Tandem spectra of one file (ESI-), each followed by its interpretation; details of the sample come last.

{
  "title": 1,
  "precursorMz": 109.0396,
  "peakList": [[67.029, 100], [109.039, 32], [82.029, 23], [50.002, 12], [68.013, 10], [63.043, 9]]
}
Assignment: Losses from the precursor: HCN to 82.029, C2H2O to 67.029. RT 2.8 min. CE 40.

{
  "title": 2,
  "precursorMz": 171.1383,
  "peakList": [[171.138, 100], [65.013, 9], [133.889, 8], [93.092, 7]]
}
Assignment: Ion formula probably C10H19O2-. RT 2.9 min. CE 40.

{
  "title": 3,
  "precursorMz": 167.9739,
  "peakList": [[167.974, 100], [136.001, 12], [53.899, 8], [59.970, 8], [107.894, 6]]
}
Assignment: Likely inorganic or metal-containing ion. RT 4.0 min. CE 40.

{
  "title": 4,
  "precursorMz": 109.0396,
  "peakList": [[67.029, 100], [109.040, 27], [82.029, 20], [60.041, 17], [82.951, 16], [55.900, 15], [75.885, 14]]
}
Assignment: Losses from the precursor: HCN to 82.029, C2H2O to 67.029. RT 5.3 min. CE 40.

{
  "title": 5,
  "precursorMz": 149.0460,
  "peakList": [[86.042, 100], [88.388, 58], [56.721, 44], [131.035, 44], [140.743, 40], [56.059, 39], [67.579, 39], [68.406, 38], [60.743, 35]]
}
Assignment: Ion formula probably C6H13S2-. Some main peaks are unassigned, so the spectrum may be mixed. RT 8.0 min. CE 40.

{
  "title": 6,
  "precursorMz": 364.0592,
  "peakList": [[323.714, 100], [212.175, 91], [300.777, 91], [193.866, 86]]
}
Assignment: Likely inorganic or metal-containing ion. RT 9.4 min. CE 40.

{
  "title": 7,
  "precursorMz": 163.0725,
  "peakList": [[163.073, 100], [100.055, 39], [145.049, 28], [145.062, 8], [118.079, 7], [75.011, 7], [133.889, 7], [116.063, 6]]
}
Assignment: Losses from the precursor: H2O to 145.062. RT 10.8 min. CE 40.

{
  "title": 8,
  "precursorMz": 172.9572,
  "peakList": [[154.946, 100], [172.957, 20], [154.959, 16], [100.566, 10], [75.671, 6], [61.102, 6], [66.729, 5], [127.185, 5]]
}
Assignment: Likely inorganic or metal-containing ion. RT 21.9 min. CE 40.

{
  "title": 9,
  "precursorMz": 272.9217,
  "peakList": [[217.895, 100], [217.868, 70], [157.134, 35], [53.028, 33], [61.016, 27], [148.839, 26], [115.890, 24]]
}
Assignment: Likely inorganic or metal-containing ion. RT 24.2 min. CE 40.

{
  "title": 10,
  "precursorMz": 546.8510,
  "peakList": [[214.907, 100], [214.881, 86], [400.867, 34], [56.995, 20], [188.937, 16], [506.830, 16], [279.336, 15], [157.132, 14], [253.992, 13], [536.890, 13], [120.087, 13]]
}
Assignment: Likely inorganic or metal-containing ion. The spectrum may be mixed. RT 24.7 min. CE 40.

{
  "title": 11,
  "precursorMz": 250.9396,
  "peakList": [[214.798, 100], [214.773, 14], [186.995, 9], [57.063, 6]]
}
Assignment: Likely inorganic or metal-containing ion. RT 24.7 min. CE 40.

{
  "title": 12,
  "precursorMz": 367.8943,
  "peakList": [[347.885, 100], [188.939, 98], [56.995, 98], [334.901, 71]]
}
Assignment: Likely inorganic or metal-containing ion. The spectrum may be mixed. RT 24.8 min. CE 40.

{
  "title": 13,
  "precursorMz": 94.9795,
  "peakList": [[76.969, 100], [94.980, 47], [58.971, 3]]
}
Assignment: Likely inorganic or metal-containing ion. RT 28.2 min. CE 40.

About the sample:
Instrument: Thermo Q Exactive Orbitrap
Material: DMEM with 10% fetal bovine serum
Run type: medium control
Sample: group: +DON; chromatography: HILIC; SeQuant ZIC-pHILIC 5um polymer, 150x2.1mm
Study: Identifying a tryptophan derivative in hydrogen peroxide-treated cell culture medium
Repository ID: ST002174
